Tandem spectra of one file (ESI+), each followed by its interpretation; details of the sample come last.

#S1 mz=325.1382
strong (>30%): 142.0975 210.1600 293.1132 [C14H17N2O5+ (CH4O lost)] 307.1273 307.1741 308.1134 [C15H18NO6+ (NH3 lost)] 325.1389 [C15H21N2O6+ (precursor)]
medium (5-30%): 124.0757 [C7H10NO+] 140.1433 [C9H18N+ (C6H3NO6 lost)] 154.0976 173.0961 [C12H13O+ (C3H8N2O5 lost)] 201.0907 [C13H13O2+ (C2H8N2O4 lost)] 215.1057 [C14H15O2+ (CH6N2O4 lost)] 219.0988 234.1120 [C13H16NO3+ (C2H5NO3 lost)] 261.1139 262.1077 [C14H16NO4+ (CH5NO2 lost)] 265.1182 [C13H17N2O4+ (C2H4O2 lost)] 279.1325 280.1180 [C14H18NO5+ (CH3NO lost)] 289.1094 290.1032 [C15H16NO5+ (H2O + NH3 lost)]
ID: Best ion formula, uncertain: C15H21N2O6+. This scan alone may not settle the call. Estimated probability 0.87. Observed at 168 s.

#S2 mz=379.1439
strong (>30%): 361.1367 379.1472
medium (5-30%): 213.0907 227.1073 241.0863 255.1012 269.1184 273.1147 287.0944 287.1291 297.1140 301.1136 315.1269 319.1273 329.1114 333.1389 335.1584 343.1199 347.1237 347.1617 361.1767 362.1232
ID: Mass differences fit CH2O2 to 333.1389, CH2O2 + H2O to 315.1269. No formula scored well. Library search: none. Observed at 168 s.

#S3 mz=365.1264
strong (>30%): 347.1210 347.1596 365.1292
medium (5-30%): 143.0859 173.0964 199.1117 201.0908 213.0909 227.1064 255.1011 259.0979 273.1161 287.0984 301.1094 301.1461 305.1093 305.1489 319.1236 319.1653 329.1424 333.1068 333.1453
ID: Mass differences fit CH2O2 + H2O to 301.1094. Small ions: 143.0859 C11H11+. No formula scored well. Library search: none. Observed at 168 s.

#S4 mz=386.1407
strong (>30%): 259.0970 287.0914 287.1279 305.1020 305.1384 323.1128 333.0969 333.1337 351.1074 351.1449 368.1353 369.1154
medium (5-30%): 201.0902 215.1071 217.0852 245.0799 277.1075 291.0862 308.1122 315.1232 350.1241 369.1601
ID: Likely metal adduct ion. This scan alone may not settle the call. Estimated probability 0.61. Observed at 169 s.

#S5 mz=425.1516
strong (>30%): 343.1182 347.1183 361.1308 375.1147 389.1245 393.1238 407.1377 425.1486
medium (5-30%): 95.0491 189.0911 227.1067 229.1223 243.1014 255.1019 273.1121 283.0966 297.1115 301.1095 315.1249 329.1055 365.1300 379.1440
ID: Mass differences fit C2H4O2 to 365.1300. Small ions: 95.0491 C6H7O+. No formula scored well. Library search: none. Observed at 169 s.

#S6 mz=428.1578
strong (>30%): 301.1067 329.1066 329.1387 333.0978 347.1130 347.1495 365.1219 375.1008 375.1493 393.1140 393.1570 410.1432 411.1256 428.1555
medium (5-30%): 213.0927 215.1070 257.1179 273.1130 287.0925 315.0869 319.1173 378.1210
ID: No formula scored well. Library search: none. Observed at 171 s.

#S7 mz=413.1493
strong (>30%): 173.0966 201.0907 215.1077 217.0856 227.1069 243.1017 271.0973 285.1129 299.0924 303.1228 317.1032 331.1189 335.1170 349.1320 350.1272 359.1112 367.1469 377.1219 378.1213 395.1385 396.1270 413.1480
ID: Probably not a sample metabolite as such: calcium adduct ion, CaC15H32NO7Cl+. Estimated probability 0.60. Observed at 171 s.

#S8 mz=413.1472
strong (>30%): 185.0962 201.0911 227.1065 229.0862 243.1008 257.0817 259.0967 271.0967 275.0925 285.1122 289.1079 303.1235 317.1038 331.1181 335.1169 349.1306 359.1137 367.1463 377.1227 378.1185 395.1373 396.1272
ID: Probably not a sample metabolite as such: calcium adduct ion, CaC15H32NO7Cl+. Estimated probability 0.60. Observed at 172 s.

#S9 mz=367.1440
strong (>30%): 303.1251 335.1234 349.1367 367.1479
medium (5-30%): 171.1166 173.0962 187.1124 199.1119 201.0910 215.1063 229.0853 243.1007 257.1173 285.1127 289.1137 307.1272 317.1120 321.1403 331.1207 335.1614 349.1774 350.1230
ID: Small ions: 171.1166 C13H15+. No formula scored well. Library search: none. Observed at 173 s.

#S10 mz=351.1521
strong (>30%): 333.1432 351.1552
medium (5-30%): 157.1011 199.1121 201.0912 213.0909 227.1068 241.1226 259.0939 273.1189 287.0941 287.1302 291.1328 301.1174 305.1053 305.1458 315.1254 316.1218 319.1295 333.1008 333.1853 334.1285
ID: Mass differences fit CH2O2 to 305.1458. Small ions: 157.1011 C12H13+. No formula scored well. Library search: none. Observed at 173 s.

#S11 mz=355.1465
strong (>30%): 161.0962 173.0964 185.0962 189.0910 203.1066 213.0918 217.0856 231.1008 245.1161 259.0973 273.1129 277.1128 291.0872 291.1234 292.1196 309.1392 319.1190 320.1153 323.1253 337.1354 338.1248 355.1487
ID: Probably not a sample metabolite as such: calcium adduct ion, CaC13H31O6S+. Estimated probability 0.70. Observed at 173 s.

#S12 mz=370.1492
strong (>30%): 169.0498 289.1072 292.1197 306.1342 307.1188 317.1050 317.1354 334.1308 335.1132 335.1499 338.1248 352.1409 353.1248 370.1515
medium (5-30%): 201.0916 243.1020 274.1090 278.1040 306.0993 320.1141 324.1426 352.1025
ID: The ion is C17H24NO8+. Another ion of the same compound would help confirm this. Observed at 174 s.

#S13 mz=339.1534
strong (>30%): 321.1431 339.1554 [C16H23N2O6+ (precursor)]
medium (5-30%): 145.1012 [C11H13+ (C5H10N2O6 lost)] 159.0807 [C11H11O+ (C5H12N2O5 lost)] 161.0961 [C11H13O+ (C5H10N2O5 lost)] 173.0960 [C12H13O+ (C4H10N2O5 lost)] 187.1113 [C13H15O+ (C3H8N2O5 lost)] 201.0912 [C13H13O2+ (C3H10N2O4 lost)] 215.1069 [C14H15O2+ (C2H8N2O4 lost)] 238.1077 [C12H16NO4+ (C4H7NO2 lost)] 257.1172 261.1216 275.0938 275.1260 279.1331 [C14H19N2O4+ (C2H4O2 lost)] 289.1188 [C15H17N2O4+ (CH6O2 lost)] 293.1043 293.1498 [C15H21N2O4+ (CH2O2 lost)] 303.1264 307.1287 [C15H19N2O5+ (CH4O lost)] 321.1006 322.1270
ID: Best ion formula, uncertain: C16H23N2O6+. Another ion of the same compound would help confirm this. Estimated probability 0.55. Observed at 174 s.

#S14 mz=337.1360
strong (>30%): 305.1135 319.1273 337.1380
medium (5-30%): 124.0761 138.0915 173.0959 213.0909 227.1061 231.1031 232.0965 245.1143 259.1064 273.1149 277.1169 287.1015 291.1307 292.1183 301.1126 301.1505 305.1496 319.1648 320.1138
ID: Mass differences fit CH2O2 to 291.1307. Small ions: 138.0915 C8H12NO+, 124.0761 C7H10NO+. No formula scored well. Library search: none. Observed at 174 s.

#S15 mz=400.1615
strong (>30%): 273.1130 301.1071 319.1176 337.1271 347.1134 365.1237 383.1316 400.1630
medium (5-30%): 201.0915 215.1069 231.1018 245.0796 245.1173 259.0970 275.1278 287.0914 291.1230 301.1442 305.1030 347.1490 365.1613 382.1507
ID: Mass differences fit H2O to 382.1507, H2O + NH3 to 365.1237. No formula scored well. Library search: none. Observed at 174 s.

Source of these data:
Source given for the study: environmental samples
Mass spectrometer: Q Exactive
Extract: solid phase extraction (PPL), methanol
Material: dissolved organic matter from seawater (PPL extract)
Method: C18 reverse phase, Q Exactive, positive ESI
Dataset: Lab ETNP 2017 and 2018
